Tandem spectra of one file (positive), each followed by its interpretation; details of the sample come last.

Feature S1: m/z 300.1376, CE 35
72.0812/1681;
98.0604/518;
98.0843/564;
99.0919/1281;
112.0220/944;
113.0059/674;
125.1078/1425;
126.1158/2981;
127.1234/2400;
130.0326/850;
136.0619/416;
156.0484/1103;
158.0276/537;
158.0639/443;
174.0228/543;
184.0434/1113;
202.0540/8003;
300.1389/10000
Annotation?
Tentative formulas, best first: C13H22N3O3S+ (score 0.88, explains 91%). Top candidate: [M+H]+ of C13H21N3O3S. Under C13H22N3O3S+: peaks explained: 202.0540 C8H12NO3S+, 184.0434 C8H10NO2S+, 174.0228 C6H8NO3S+, 158.0639 C7H12NOS+, 158.0276 C6H8NO2S+, 156.0484 C7H10NOS+, 130.0326 C5H8NOS+, 127.1234 C7H15N2+, 125.1078 C7H13N2+, 113.0059 C5H5OS+, 112.0220 C5H6NS+, 99.0919 C5H11N2+, 98.0604 C5H8NO+, 72.0812 C4H10N+. RT = 245 s

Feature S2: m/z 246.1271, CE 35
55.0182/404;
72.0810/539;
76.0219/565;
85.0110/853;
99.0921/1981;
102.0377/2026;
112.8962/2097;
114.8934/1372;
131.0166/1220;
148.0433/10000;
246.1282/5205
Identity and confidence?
Tentative formulas, best first: C10H20N3O2S+ (score 0.75, explains 64%). Top candidate: [M+H]+ of C10H19N3O2S. Under C10H20N3O2S+: fragment formulas: 148.0433 C5H10NO2S+, 131.0166 C5H7O2S+, 102.0377 C4H8NS+, 99.0921 C5H11N2+, 85.0110 C4H5S+, 76.0219 C2H6NS+, 72.0810 C4H10N+, 55.0182 C3H3O+. RT = 267 s

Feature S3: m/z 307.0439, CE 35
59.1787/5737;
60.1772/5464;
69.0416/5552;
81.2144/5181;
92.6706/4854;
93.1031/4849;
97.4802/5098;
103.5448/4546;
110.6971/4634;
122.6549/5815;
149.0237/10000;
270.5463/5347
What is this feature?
Best ion formula, uncertain: C10H12KN4O5+. This ion alone may not settle the call. Much of the strong signal is not assigned to this ion. RT = 277 s

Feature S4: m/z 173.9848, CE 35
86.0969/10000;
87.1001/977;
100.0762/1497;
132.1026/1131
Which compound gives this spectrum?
Not annotated. The spectrum may be mixed. RT = 280 s

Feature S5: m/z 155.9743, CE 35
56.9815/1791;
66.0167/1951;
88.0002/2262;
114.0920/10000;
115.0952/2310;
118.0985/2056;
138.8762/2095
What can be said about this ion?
Unknown. RT = 286 s

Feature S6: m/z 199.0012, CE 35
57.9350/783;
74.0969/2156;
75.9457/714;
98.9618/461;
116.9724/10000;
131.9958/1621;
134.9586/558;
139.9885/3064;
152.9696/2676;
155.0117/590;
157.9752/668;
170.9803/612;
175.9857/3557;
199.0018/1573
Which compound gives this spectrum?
Likely inorganic or metal-containing ion. Estimated probability 0.80. RT = 289 s

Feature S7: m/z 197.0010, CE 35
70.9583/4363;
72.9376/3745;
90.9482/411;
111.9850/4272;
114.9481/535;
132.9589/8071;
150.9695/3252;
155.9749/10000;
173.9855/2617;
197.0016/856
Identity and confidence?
Likely inorganic or metal-containing ion. Estimated probability 0.80. RT = 293 s

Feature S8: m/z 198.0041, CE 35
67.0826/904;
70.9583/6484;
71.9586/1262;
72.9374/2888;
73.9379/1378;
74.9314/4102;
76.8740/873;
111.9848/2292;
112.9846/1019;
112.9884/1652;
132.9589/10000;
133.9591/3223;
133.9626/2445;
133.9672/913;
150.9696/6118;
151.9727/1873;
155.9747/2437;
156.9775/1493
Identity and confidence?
Likely inorganic or metal-containing ion. Estimated probability 0.80. The spectrum may be mixed. RT = 296 s

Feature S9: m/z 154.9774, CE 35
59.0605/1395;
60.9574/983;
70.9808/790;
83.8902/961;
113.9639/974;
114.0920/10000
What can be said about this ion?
Unassigned. RT = 296 s

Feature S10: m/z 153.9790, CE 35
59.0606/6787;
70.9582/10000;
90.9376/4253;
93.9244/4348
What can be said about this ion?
Likely inorganic or metal-containing ion. Estimated probability 0.65. RT = 296 s

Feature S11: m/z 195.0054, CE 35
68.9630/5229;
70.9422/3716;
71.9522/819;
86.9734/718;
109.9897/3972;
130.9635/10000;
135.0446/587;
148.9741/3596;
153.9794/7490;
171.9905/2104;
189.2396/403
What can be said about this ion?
Likely inorganic or metal-containing ion. Estimated probability 0.80. RT = 296 s

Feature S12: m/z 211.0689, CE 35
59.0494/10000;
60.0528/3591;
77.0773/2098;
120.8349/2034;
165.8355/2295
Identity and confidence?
The ion is C7H12N2NaO4+. This ion alone may not settle the call. Much of the strong signal is not assigned to this ion. RT = 303 s

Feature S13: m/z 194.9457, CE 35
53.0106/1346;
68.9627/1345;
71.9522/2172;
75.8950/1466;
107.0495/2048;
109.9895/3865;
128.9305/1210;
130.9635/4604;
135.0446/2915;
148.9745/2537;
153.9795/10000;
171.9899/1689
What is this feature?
Likely inorganic or metal-containing ion. Estimated probability 0.65. RT = 308 s

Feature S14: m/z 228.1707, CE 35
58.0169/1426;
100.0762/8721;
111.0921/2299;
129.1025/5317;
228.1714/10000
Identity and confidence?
Best ion formula, uncertain: C11H22N3O2+. Estimated probability 0.61. RT = 309 s.
Possible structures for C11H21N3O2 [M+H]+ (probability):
- 5-[[3-(cyclopropylamino)-3-oxopropyl]amino]pentanamide, NC(=O)CCCCNCCC(=O)NC1CC1, p=0.10
- something else, p=0.90
Peak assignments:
- 228.1714 C11H22N3O2+ precursor
- 129.1025 C6H13N2O+ loss of C5H9NO
- 111.0921 C6H11N2+ loss of C5H11NO2
- 100.0762 C5H10NO+ loss of C6H12N2O

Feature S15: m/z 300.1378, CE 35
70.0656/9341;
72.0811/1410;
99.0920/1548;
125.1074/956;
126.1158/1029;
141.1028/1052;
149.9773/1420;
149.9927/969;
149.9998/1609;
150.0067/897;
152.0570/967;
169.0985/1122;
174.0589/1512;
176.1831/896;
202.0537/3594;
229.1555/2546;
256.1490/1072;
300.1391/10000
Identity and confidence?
Losses from the precursor: CO2 to 256.1490. Tentative formulas, best first: C13H22N3O3S+ (score 0.40, explains 72%). RT = 309 s

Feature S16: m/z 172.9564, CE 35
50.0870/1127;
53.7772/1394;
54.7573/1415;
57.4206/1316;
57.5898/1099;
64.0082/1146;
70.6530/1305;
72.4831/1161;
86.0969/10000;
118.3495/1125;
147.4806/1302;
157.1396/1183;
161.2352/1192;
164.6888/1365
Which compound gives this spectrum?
Likely inorganic or metal-containing ion. This scan alone may not settle the call. Estimated probability 0.78. RT = 314 s

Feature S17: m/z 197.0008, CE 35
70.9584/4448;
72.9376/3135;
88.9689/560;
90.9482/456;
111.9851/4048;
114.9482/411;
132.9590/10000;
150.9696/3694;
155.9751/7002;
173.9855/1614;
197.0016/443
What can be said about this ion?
Likely inorganic or metal-containing ion. Estimated probability 0.80. RT = 317 s

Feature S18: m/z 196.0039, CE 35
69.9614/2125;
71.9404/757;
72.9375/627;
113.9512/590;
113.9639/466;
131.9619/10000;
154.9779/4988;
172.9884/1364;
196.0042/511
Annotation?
Likely inorganic or metal-containing ion. Estimated probability 0.80. RT = 319 s

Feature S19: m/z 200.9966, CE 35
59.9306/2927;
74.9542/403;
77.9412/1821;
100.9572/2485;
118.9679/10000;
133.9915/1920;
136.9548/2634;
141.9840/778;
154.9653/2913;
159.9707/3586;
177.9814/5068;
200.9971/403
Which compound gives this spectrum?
Likely inorganic or metal-containing ion. Estimated probability 0.80. RT = 319 s

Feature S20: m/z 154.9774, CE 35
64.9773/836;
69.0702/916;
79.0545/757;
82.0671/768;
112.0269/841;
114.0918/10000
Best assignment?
Unknown. RT = 320 s

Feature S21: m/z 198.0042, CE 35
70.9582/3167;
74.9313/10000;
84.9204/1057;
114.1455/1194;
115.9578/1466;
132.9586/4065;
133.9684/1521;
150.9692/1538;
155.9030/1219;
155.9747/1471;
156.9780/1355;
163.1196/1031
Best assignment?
Likely inorganic or metal-containing ion. Estimated probability 0.65. RT = 321 s

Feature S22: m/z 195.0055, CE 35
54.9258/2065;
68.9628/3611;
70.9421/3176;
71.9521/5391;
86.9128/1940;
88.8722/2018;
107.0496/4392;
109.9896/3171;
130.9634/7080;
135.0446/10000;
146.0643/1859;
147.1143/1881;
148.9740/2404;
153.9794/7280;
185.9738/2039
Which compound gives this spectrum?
Likely inorganic or metal-containing ion. Estimated probability 0.65. RT = 321 s

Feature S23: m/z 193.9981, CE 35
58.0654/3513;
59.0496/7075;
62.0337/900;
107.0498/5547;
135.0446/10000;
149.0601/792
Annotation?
No confident match or formula. The spectrum may be mixed. RT = 335 s

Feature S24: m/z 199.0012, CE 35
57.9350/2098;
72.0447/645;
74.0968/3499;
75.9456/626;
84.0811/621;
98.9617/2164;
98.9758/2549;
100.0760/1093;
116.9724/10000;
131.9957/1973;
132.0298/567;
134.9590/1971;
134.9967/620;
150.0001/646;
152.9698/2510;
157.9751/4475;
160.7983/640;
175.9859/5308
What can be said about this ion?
Likely inorganic or metal-containing ion. Estimated probability 0.80. RT = 341 s

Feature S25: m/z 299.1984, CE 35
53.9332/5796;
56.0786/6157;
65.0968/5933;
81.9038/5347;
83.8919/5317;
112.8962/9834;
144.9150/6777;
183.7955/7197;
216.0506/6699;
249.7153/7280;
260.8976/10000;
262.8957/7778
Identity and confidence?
The ion is C15H32KO3+. This ion alone may not settle the call. Much of the strong signal is not assigned to this ion. RT = 348 s

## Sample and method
Organism or sample type: Vibrio cholerae
MS platform: Thermo Fusion Orbitrap
Material: bacterial cells
Method: hilic pos
Strain: N16961 background
Sample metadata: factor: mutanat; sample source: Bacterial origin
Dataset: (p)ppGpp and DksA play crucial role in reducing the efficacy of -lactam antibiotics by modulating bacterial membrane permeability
